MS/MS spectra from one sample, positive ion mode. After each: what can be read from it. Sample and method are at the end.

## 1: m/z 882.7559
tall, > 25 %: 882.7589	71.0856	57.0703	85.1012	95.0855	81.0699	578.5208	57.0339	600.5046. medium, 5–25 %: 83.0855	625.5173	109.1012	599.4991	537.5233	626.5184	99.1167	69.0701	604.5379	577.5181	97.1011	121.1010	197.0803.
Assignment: Best ion formula, uncertain: C55H102NaO6+. Retention 24.5 min. CE 27.5.

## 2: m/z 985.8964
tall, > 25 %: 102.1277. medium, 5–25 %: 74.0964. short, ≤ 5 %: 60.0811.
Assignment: Best ion formula, uncertain: C63H118NO6+. What was isolated is the M+1 isotope of that ion. Confidence 0.84. Retention 24.6 min. CE 27.5.

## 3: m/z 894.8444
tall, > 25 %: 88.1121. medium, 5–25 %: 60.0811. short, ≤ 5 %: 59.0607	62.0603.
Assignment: Best ion formula, uncertain: C56H112NO6+. Likely class: Glycerolipids. Confidence 0.87. Retention 24.5 min. CE 27.5.

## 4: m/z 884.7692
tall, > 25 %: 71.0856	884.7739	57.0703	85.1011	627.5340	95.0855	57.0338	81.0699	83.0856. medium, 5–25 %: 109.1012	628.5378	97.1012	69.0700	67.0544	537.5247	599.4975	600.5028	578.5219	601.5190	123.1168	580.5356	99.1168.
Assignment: Best ion formula, uncertain: C56H102NO6+. Retention 24.9 min. CE 27.5.

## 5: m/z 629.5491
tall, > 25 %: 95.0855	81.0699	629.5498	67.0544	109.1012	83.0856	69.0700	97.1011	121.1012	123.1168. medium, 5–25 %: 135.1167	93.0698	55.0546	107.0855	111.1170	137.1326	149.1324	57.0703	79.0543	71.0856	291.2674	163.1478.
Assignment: Fragment formulas: 95.0855 C7H11+, 81.0699 C6H9+. Best ion formula, uncertain: C41H73O4+. Confidence 0.74. Retention 24.5 min. CE 27.5.

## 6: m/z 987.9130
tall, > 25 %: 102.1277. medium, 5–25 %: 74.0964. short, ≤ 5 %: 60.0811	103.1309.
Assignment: Best ion formula, uncertain: C63H120NO6+. Likely class: Glycerolipids. What was isolated is the M+1 isotope of that ion. Confidence 0.82. Retention 24.9 min. CE 27.5.

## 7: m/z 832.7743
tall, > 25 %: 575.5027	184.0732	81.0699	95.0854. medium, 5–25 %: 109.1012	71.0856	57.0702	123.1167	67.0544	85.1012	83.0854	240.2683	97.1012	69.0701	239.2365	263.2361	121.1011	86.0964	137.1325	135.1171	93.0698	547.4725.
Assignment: Small ions: 123.1167 C9H15+, 109.1012 C8H13+, 95.0854 C7H11+, 85.1012 C6H13+, 81.0699 C6H9+, 71.0856 C5H11+, 67.0544 C5H7+, 57.0702 C4H9+. Retention 24.7 min. CE 27.5.

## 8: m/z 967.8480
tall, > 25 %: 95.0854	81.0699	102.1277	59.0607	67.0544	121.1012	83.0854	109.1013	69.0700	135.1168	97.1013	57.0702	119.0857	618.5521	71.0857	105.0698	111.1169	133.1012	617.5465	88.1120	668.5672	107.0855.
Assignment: Best ion formula, uncertain: C62H112NO6+. What was isolated is the M+1 isotope of that ion. Confidence 0.87. Retention 24.5 min. CE 27.5.

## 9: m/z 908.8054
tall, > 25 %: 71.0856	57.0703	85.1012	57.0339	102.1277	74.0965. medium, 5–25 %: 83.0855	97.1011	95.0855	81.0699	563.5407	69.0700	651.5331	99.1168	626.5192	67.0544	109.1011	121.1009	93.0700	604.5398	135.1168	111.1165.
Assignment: Ion formula C59H106NO5+; adduct and structure open. Likely class: Glycerolipids. This scan alone may not settle the call. Confidence 0.91. Retention 24.5 min. CE 27.5.

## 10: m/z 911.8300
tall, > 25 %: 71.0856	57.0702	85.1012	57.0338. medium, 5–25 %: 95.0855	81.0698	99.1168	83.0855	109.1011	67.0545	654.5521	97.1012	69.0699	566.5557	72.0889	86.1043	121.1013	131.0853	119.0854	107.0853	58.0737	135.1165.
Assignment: Small ions: 99.1168 C7H15+, 95.0855 C7H11+, 85.1012 C6H13+, 83.0855 C6H11+, 81.0698 C6H9+, 71.0856 C5H11+, 57.0702 C4H9+, 57.0338 C3H5O+. Retention 24.9 min. CE 27.5.

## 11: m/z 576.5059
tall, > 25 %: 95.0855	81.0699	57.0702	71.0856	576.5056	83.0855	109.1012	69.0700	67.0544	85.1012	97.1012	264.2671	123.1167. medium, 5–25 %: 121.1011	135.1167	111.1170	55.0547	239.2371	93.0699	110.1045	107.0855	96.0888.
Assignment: Small ions: 109.1012 C8H13+, 95.0855 C7H11+, 83.0855 C6H11+, 81.0699 C6H9+, 71.0856 C5H11+, 69.0700 C5H9+, 67.0544 C5H7+, 57.0702 C4H9+. Retention 24.7 min. CE 27.5.

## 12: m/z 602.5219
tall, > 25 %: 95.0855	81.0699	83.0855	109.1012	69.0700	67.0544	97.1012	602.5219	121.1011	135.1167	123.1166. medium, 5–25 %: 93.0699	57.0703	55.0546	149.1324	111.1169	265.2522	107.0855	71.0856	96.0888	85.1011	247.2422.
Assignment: Small ions: 121.1011 C9H13+, 109.1012 C8H13+, 97.1012 C7H13+, 95.0855 C7H11+, 83.0855 C6H11+, 81.0699 C6H9+, 69.0700 C5H9+, 67.0544 C5H7+. Retention 24.5 min. CE 27.5.

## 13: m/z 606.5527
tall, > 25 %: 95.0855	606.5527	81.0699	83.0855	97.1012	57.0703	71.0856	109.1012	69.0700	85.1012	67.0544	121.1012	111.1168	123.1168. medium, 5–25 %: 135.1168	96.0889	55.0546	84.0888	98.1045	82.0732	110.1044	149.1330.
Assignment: Small ions: 109.1012 C8H13+, 97.1012 C7H13+, 95.0855 C7H11+, 83.0855 C6H11+, 81.0699 C6H9+, 71.0856 C5H11+, 69.0700 C5H9+, 57.0703 C4H9+. Retention 24.5 min. CE 27.5.

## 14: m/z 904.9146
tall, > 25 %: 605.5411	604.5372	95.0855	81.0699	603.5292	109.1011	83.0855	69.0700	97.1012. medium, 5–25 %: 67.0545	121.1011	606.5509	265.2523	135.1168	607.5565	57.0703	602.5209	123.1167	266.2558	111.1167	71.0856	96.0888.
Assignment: Small ions: 121.1011 C9H13+, 109.1011 C8H13+, 97.1012 C7H13+, 95.0855 C7H11+, 83.0855 C6H11+, 81.0699 C6H9+, 69.0700 C5H9+, 67.0545 C5H7+. The spectrum may be mixed. Retention 24.5 min. CE 27.5.

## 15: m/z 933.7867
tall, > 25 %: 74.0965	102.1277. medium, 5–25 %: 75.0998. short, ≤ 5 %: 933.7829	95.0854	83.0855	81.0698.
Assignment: Best ion formula, uncertain: C59H106NaO6+. Some main peaks are unassigned, so the spectrum may be mixed. The spectrum may be mixed. Retention 24.5 min. CE 27.5.

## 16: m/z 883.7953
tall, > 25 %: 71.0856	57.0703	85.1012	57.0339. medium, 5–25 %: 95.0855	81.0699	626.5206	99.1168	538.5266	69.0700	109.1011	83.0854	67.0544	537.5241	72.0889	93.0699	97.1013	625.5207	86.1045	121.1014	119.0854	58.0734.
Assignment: Small ions: 99.1168 C7H15+, 95.0855 C7H11+, 85.1012 C6H13+, 81.0699 C6H9+, 71.0856 C5H11+, 69.0700 C5H9+, 57.0703 C4H9+, 57.0339 C3H5O+. Retention 24.6 min. CE 27.5.

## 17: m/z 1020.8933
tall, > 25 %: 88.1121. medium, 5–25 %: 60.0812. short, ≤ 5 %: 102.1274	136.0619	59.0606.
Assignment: Small ions: 88.1121 C5H14N+, 60.0812 C3H10N+. Retention 24.4 min. CE 27.5.

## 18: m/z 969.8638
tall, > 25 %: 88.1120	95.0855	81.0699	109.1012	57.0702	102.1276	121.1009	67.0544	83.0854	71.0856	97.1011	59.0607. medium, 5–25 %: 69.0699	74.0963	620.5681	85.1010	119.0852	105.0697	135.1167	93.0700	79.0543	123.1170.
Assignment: Small ions: 121.1009 C9H13+, 109.1012 C8H13+, 102.1276 C6H16N+, 95.0855 C7H11+, 88.1120 C5H14N+, 81.0699 C6H9+, 67.0544 C5H7+, 57.0702 C4H9+. Retention 24.9 min. CE 27.5.

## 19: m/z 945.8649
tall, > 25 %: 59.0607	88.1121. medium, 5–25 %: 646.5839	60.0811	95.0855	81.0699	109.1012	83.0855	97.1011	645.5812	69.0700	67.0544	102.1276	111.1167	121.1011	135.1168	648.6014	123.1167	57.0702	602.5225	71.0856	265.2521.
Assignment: Small ions: 109.1012 C8H13+, 97.1011 C7H13+, 95.0855 C7H11+, 88.1121 C5H14N+, 83.0855 C6H11+, 81.0699 C6H9+, 60.0811 C3H10N+, 59.0607 C2H7N2+. Retention 24.9 min. CE 27.5.

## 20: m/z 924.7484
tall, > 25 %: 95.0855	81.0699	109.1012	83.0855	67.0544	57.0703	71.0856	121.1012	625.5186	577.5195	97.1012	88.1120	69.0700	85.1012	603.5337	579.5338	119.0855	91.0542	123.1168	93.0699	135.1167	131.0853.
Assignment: Small ions: 121.1012 C9H13+, 109.1012 C8H13+, 95.0855 C7H11+, 83.0855 C6H11+, 81.0699 C6H9+, 71.0856 C5H11+, 67.0544 C5H7+, 57.0703 C4H9+. The spectrum may be mixed. Retention 24.6 min. CE 27.5.

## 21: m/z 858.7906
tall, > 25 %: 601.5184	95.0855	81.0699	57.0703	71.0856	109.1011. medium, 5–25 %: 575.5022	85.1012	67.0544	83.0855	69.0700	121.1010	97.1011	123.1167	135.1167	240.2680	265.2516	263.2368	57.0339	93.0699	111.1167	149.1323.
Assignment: Main product ions: 601.5184 C39H69O4+, 95.0855 C7H11+. Ion C55H104NO5+, likely [M+NH4]+ of C55H100O5; structure open. Confidence 0.78. Retention 24.7 min. CE 27.5.

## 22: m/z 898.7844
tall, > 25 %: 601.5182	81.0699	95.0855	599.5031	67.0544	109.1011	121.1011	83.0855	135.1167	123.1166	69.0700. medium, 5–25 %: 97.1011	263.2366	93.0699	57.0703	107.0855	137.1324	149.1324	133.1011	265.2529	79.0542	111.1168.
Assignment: Assigned ions: 601.5182 C39H69O4+, 599.5031 C39H67O4+, 95.0855 C7H11+, 81.0699 C6H9+. Best ion formula, uncertain: C57H104NO6+. Retention 24.7 min. CE 27.5.

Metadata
Acquired on: Thermo Q Exactive Orbitrap
Run details: run type: pooled QC; method: positive mode; genotype: WT; sample source: Heart; material: Heart
Title: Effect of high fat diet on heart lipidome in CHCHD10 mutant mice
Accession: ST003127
